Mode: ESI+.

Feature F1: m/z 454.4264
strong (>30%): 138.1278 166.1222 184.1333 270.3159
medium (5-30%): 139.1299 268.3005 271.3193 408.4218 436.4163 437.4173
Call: Tentatively 10-(octadecylamino)-10-oxodecanoic acid, CCCCCCCCCCCCCCCCCCNC(=O)CCCCCCCCC(=O)O or a related isomer (C28H55NO3, [M+H]+). (p = 0.69). It comes off at 551 s.
Candidates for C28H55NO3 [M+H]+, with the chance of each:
  10-(octadecylamino)-10-oxodecanoic acid, CCCCCCCCCCCCCCCCCCNC(=O)CCCCCCCCC(=O)O: 0.69
  not listed: 0.31
Annotated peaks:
  138.1278 = C9H16N+
  166.1222 = C10H16NO+
  184.1333 = C10H18NO2+
  268.3005 = C18H38N+
  270.3159 = C18H40N+
  408.4218 = C27H54NO+ loss of CH2O2
  436.4163 = C28H54NO2+ loss of H2O

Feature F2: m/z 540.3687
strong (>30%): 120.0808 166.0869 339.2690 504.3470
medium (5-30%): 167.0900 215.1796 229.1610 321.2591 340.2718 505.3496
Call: Likely Phe-DCA, CC(CCC(=O)NC(Cc1ccccc1)C(=O)O)C1CCC2C3CCC4CC(O)CCC4(C)C3CC(O)C12C (C33H49NO5, [M+H]+). Class: Steroids and steroid derivatives. (p = 0.73). It comes off at 377 s.
Candidates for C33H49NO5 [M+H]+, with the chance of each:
  Phe-DCA, CC(CCC(=O)NC(Cc1ccccc1)C(=O)O)C1CCC2C3CCC4CC(O)CCC4(C)C3CC(O)C12C: 0.73
  Phenylalanine conjugated chenodeoxycholic acid, CC(CCC(=O)NC(Cc1ccccc1)C(=O)O)C1CCC2C3C(O)CC4CC(O)CCC4(C)C3CCC12C: 0.04
  not listed: 0.23
Annotated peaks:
  120.0808 = C8H10N+ phenylalanine immonium
  166.0869 = C9H12NO2+ (*NC(Cc1ccccc1)C(=O)O)
  215.1796 = C16H23+
  321.2591 = C24H33+
  339.2690 = C24H35O+
  504.3470 = C33H46NO3+ loss of 2 H2O

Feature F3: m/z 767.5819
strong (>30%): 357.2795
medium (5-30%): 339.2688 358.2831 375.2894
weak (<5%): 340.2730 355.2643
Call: Tentatively CC(CCC(=O)OC1CCC2(C)C(CCC3C2CC(O)C2(C)C(C(C)CCC(=O)O)CCC32)C1)C1CCC2C3CCC4CC(O)CCC4(C)C3CC(O)C12C or a related isomer (C48H78O7, [M+H]+). (p = 0.52). It comes off at 336 s.
Candidates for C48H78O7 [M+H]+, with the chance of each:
  CC(CCC(=O)OC1CCC2(C)C(C1)CC(O)C1C2CCC2(C)C(C(C)CCC(=O)O)CCC12)C1CCC2C3C(O)CC4CC(O)CCC4(C)C3CCC12C: 0.12
  CC(CCC(=O)OC1CCC2(C)C(CCC3C2CC(O)C2(C)C(C(C)CCC(=O)O)CCC32)C1)C1CCC2C3CCC4CC(O)CCC4(C)C3CC(O)C12C: 0.08
  CC(CCC(=O)O)C1CCC2C3C(O)CC4CC(OC(=O)CCC(C)C5CCC6C7CCC8CC(O)CCC8(C)C7CC(O)C56C)CCC4(C)C3CCC12C: 0.03
  CC(CCC(=O)OC1CCC2(C)C(C1)CC(O)C1C2CCC2(C)C(C(C)CCC(=O)O)CCC12)C1CCC2C3CC(O)C4CC(O)CCC4(C)C3CCC12C: 0.03
  CC(CCC(=O)OC1CC2CC(O)CCC2(C)C2CCC3(C)C(C(C)CCC(=O)O)CCC3C12)C1CCC2C3C(O)CC4CC(O)CCC4(C)C3CCC12C: 0.03
  not listed: 0.71
Annotated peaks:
  339.2688 = C24H35O+
  355.2643 = C24H35O2+
  357.2795 = C24H37O2+
  375.2894 = C24H39O3+

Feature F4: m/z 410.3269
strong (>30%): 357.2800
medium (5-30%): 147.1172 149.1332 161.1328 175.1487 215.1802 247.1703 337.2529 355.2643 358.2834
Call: Likely ChenoDeoxyCholic acid, CC(CCC(=O)O)C1CCC2C3C(O)CC4CC(O)CCC4(C)C3CCC12C or a close isomer (C24H40O4, [M+NH4]+). (p = 0.80). It comes off at 362 s.
Candidates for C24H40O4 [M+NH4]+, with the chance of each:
  Deoxycholic acid, CC(CCC(=O)O)C1CCC2C3CCC4CC(O)CCC4(C)C3CC(O)C12C: 0.30
  ChenoDeoxyCholic acid, CC(CCC(=O)O)C1CCC2C3C(O)CC4CC(O)CCC4(C)C3CCC12C: 0.09
  Hyodeoxycholic acid, CC(CCC(=O)O)C1CCC2C3CC(O)C4CC(O)CCC4(C)C3CCC12C: 0.09
  CC(CCC(=O)O)C1CCC2C3CCC4CC(O)CCC4(C)C3C(O)CC12C: 0.05
  not listed: 0.47
Annotated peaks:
  147.1172 = C11H15+
  149.1332 = C11H17+
  161.1328 = C12H17+
  175.1487 = C13H19+
  215.1802 = C16H23+
  357.2800 = C24H37O2+ loss of 2 H2O + NH3

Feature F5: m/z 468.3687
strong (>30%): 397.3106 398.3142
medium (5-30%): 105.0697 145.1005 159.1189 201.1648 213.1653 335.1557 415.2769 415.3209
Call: Likely trihydroxycholestanoic acid, CC(CCCC(C)C1CCC2C3C(O)CC4CC(O)CCC4(C)C3CC(O)C12C)C(=O)O or a close isomer (C27H46O5, [M+NH4]+). (p = 0.84). It comes off at 366 s.
Candidates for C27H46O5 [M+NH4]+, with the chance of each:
  trihydroxycholestanoic acid, CC(CCCC(C)C1CCC2C3C(O)CC4CC(O)CCC4(C)C3CC(O)C12C)C(=O)O: 0.27
  CCCC1C(O)C2C(CC(O)C3(C)C(C(C)CCC(=O)O)CCC23)C2(C)CCC(O)CC12: 0.11
  1beta,3alpha,7alpha-trihydroxy-5beta-cholestan-26-oic acid, CC(CCCC(C)C1CCC2C3C(O)CC4CC(O)CC(O)C4(C)C3CCC12C)C(=O)O: 0.06
  CC(CCCC(C)C1CC(O)C2C3C(O)CC4CC(O)CCC4(C)C3CCC12C)C(=O)O: 0.05
  3alpha,7alpha,24-trihydroxy-5beta-cholestan-26-oic acid, CC(CCC(O)C(C)C(=O)O)C1CCC2C3C(O)CC4CC(O)CCC4(C)C3CCC12C: 0.05
  not listed: 0.46
Annotated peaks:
  105.0697 = C8H9+
  145.1005 = C11H13+
  201.1648 = C15H21+
  397.3106 = C27H41O2+ loss of H9NO3
  415.3209 = C27H43O3+ loss of 2 H2O + NH3

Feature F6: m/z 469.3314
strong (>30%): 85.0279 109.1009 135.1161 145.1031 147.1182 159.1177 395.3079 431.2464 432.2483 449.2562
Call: The ion is C30H45O4+. It comes off at 354 s.

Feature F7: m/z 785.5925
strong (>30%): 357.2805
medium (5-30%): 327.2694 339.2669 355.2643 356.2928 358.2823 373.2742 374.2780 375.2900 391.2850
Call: The ion is C48H81O8+. It comes off at 330 s.

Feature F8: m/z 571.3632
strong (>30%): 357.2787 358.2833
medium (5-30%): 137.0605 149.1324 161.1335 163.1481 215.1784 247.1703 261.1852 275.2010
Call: Ion formula probably C34H51O7+. (p = 0.67). It comes off at 432 s.
Annotated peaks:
  137.0605 = C8H9O2+
  149.1324 = C11H17+
  161.1335 = C12H17+
  163.1481 = C12H19+
  247.1703 = C16H23O2+
  261.1852 = C17H25O2+
  275.2010 = C18H27O2+
  357.2787 = C24H37O2+

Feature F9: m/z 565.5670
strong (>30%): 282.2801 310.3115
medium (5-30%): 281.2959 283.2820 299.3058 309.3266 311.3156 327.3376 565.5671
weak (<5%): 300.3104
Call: Likely N-[2-(hexadecanoylamino)ethyl]octadecanamide, CCCCCCCCCCCCCCCCCC(=O)NCCNC(=O)CCCCCCCCCCCCCCC or a close isomer (C36H72N2O2, [M+H]+). (p = 0.73). It comes off at 583 s.
Candidates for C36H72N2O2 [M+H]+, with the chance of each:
  N-[2-(hexadecanoylamino)ethyl]octadecanamide, CCCCCCCCCCCCCCCCCC(=O)NCCNC(=O)CCCCCCCCCCCCCCC: 0.73
  not listed: 0.27
Annotated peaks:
  281.2959 = C18H37N2+
  282.2801 = C18H36NO+
  299.3058 = C18H39N2O+
  309.3266 = C20H41N2+
  310.3115 = C20H40NO+
  327.3376 = C20H43N2O+
  565.5671 = C36H73N2O2+ precursor

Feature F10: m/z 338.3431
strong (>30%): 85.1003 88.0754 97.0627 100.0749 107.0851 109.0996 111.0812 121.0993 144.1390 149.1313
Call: Ion C22H44NO+, likely [M+H]+ of C22H43NO; structure open. (p = 0.76). It comes off at 586 s.
Annotated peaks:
  85.1003 = C6H13+
  88.0754 = C4H10NO+
  100.0749 = C5H10NO+
  107.0851 = C8H11+
  111.0812 = C7H11O+
  144.1390 = C8H18NO+

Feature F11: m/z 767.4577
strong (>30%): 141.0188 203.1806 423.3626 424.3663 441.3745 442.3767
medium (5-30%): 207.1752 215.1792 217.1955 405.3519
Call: Likely Soyasaponin IV, CC1(C)CC(O)C2(C)CCC3(C)C(=CCC4C5(C)CCC(OC6OC(C(=O)O)C(O)C(O)C6OC6OCC(O)C(O)C6O)C(C)(CO)C5CCC43C)C2C1 or a close isomer (C41H66O13, [M+H]+). (p = 0.85). It comes off at 328 s.
Candidates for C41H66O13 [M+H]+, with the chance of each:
  Soyasaponin IV, CC1(C)CC(O)C2(C)CCC3(C)C(=CCC4C5(C)CCC(OC6OC(C(=O)O)C(O)C(O)C6OC6OCC(O)C(O)C6O)C(C)(CO)C5CCC43C)C2C1: 0.31
  CC1(C)CC(O)C2(C)CCC3(C)C(=CCC4C5(C)CCC(OC6OC(C(=O)O)C(O)C(O)C6OC6OC(CO)C(O)C6O)C(C)(CO)C5CCC43C)C2C1: 0.05
  not listed: 0.64
Annotated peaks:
  141.0188 = C6H5O4+
  207.1752 = C14H23O+
  215.1792 = C16H23+
  217.1955 = C16H25+
  405.3519 = C30H45+
  423.3626 = C30H47O+
  441.3745 = C30H49O2+

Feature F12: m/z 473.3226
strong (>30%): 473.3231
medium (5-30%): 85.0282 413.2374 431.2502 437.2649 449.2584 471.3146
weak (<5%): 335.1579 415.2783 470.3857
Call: Ion formula probably C27H46NaO5+. This scan alone may not settle the call. It comes off at 366 s.

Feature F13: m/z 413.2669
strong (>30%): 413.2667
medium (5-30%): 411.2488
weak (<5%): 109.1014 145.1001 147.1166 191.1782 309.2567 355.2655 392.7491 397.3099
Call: The ion is C24H38NaO4+. This scan alone may not settle the call. It comes off at 342 s.

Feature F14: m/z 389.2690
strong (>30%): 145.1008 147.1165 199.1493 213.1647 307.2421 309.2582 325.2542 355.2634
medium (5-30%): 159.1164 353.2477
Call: [M+H]+ of C24H36O4; best candidate, uncertain: 3,12-Diketocholanic acid, CC(CCC(=O)O)C1CCC2C3CCC4CC(=O)CCC4(C)C3CC(=O)C12C. Class: Steroids and steroid derivatives. (p = 0.67). It comes off at 345 s.
Candidates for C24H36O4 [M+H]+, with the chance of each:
  3,12-Diketocholanic acid, CC(CCC(=O)O)C1CCC2C3CCC4CC(=O)CCC4(C)C3CC(=O)C12C: 0.67
  7,12-Dioxo-5beta-cholan-24-oic acid, CC(CCC(=O)O)C1CCC2C3C(=O)CC4CCCCC4(C)C3CC(=O)C12C: 0.03
  not listed: 0.30
Annotated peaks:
  145.1008 = C11H13+
  147.1165 = C11H15+
  159.1164 = C12H15+
  213.1647 = C16H21+
  307.2421 = C23H31+ loss of CH6O4
  309.2582 = C23H33+ loss of CH4O4
  353.2477 = C24H33O2+ loss of 2 H2O

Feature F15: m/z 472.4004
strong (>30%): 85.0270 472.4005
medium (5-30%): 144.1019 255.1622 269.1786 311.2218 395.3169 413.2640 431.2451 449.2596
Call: Ion formula probably C27H54NO5+. It comes off at 353 s.

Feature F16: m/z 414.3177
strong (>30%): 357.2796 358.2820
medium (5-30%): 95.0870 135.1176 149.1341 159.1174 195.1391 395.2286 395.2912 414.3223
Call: Small ions: 159.1174 C12H15+. No confident formula. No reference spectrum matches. It comes off at 356 s.

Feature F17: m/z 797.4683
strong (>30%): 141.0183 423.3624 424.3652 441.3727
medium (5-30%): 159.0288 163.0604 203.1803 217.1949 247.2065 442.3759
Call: Tentatively Soyasaponin III, CC1(C)CC(O)C2(C)CCC3(C)C(=CCC4C5(C)CCC(OC6OC(C(=O)O)C(O)C(O)C6OC6OC(CO)C(O)C(O)C6O)C(C)(CO)C5CCC43C)C2C1 or a related isomer (C42H68O14, [M+H]+). (p = 0.69). It comes off at 324 s.
Candidates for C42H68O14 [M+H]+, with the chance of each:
  Soyasaponin III, CC1(C)CC(O)C2(C)CCC3(C)C(=CCC4C5(C)CCC(OC6OC(C(=O)O)C(O)C(O)C6OC6OC(CO)C(O)C(O)C6O)C(C)(CO)C5CCC43C)C2C1: 0.69
  CC1(C)CC2C3=CCC4C5(C)CCC(OC6OC(C(=O)O)C(O)C(O)C6OC6OC(CO)C(O)C(O)C6O)C(C)(CO)C5CCC4(C)C3(C)CCC2(C)CC1O: 0.07
  not listed: 0.24
Annotated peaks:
  141.0183 = C6H5O4+
  159.0288 = C6H7O5+
  163.0604 = C6H11O5+
  203.1803 = C15H23+
  217.1949 = C16H25+
  247.2065 = C17H27O+
  423.3624 = C30H47O+
  441.3727 = C30H49O2+

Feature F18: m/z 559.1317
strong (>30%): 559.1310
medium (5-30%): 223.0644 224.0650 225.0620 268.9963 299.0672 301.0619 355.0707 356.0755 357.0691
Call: Reads as siloxane background ion. This scan alone may not settle the call. (p = 0.93). It comes off at 505 s.

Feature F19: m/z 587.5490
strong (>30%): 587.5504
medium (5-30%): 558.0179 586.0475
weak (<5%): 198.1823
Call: The ion is C36H72N2NaO2+. Another ion of the same compound would help confirm this. It comes off at 577 s.

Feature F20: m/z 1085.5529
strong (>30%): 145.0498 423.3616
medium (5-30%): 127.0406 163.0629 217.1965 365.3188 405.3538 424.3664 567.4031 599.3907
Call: Ion C54H85O22+, likely [M+H]+ of C54H84O22; structure open. Another ion of the same compound would help confirm this. (p = 0.73). It comes off at 331 s.
Annotated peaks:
  145.0498 = C6H9O4+
  423.3616 = C30H47O+

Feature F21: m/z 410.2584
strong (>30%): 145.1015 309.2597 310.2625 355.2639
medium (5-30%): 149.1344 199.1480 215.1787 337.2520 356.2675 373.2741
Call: Small ions: 145.1015 C11H13+. No confident formula. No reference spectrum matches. It comes off at 342 s.

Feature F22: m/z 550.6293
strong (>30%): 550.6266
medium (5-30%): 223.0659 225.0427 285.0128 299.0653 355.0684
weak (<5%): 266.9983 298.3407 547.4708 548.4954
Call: Reads as siloxane background ion. (p = 0.95). It comes off at 513 s.

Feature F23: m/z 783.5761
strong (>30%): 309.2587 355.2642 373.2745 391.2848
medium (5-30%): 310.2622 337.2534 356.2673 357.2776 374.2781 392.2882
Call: Ion formula probably C48H79O8+. This scan alone may not settle the call. (p = 0.78). It comes off at 339 s.
Annotated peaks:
  309.2587 = C23H33+
  337.2534 = C24H33O+
  355.2642 = C24H35O2+
  373.2745 = C24H37O3+
  391.2848 = C24H39O4+

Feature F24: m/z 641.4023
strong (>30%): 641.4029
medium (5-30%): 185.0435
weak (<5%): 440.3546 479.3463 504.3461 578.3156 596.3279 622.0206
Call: Ion formula probably C36H58NaO8+. This scan alone may not settle the call. It comes off at 379 s.

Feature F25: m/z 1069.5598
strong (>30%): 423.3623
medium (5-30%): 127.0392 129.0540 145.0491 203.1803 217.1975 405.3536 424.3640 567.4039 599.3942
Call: Likely Soyasaponin bg, CC1=C(O)C(=O)CC(OC2CC(C)(C)CC3C4=CCC5C6(C)CCC(OC7OC(C(=O)O)C(O)C(O)C7OC7OC(CO)C(O)C(O)C7OC7OC(C)C(O)C(O)C7O)C(C)(CO)C6CCC5(C)C4(C)CCC23C)O1 or a close isomer (C54H84O21, [M+H]+). (p = 0.70). It comes off at 338 s.
Candidates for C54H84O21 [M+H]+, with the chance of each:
  Soyasaponin bg, CC1=C(O)C(=O)CC(OC2CC(C)(C)CC3C4=CCC5C6(C)CCC(OC7OC(C(=O)O)C(O)C(O)C7OC7OC(CO)C(O)C(O)C7OC7OC(C)C(O)C(O)C7O)C(C)(CO)C6CCC5(C)C4(C)CCC23C)O1: 0.70
  not listed: 0.30
Annotated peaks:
  127.0392 = C6H7O3+
  129.0540 = C6H9O3+
  145.0491 = C6H9O4+
  203.1803 = C15H23+
  423.3623 = C30H47O+
  599.3942 = C36H55O7+

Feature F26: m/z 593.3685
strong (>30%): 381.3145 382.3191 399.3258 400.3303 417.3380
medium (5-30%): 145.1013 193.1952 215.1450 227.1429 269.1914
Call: Ion C33H53O9+, likely [M+H]+ of C33H52O9; structure open. (p = 0.74). It comes off at 355 s.
Annotated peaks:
  145.1013 = C11H13+
  193.1952 = C14H25+
  227.1429 = C16H19O+
  381.3145 = C27H41O+
  399.3258 = C27H43O2+
  417.3380 = C27H45O3+

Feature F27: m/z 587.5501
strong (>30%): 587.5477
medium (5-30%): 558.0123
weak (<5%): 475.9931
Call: The ion is C36H72N2NaO2+. Another ion of the same compound would help confirm this. It comes off at 579 s.

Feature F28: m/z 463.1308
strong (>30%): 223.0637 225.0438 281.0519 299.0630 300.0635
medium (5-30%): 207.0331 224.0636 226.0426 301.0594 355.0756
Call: No confident formula. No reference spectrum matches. It comes off at 464 s.

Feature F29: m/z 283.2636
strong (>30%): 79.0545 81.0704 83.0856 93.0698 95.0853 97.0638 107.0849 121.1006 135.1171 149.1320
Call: Ion C18H35O2+, likely [M+H]+ of C18H34O2; structure open. (p = 0.85). It comes off at 428 s.
Annotated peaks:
  79.0545 = C6H7+
  81.0704 = C6H9+
  83.0856 = C6H11+
  93.0698 = C7H9+
  95.0853 = C7H11+
  107.0849 = C8H11+
  121.1006 = C9H13+
  135.1171 = C10H15+
  149.1320 = C11H17+

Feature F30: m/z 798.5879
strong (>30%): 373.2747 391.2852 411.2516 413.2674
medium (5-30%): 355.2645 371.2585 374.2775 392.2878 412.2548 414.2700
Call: Ion formula probably C48H80NO8+. Another ion of the same compound would help confirm this. (p = 0.82). It comes off at 342 s.
Annotated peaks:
  355.2645 = C24H35O2+
  371.2585 = C24H35O3+
  373.2747 = C24H37O3+
  391.2852 = C24H39O4+
  413.2674 = C26H37O4+

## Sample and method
Organism or sample type: Acinonyx jubatus
Mass spectrometer: maXis
Sample metadata: method: C18 UHPLC, maXis Q-TOF, positive mode; material: feces; extract: 50% methanol; treatment: diet transition phase 3
Project: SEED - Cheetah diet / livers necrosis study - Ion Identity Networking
Tags: cheetah, liver, diet, food, fecal
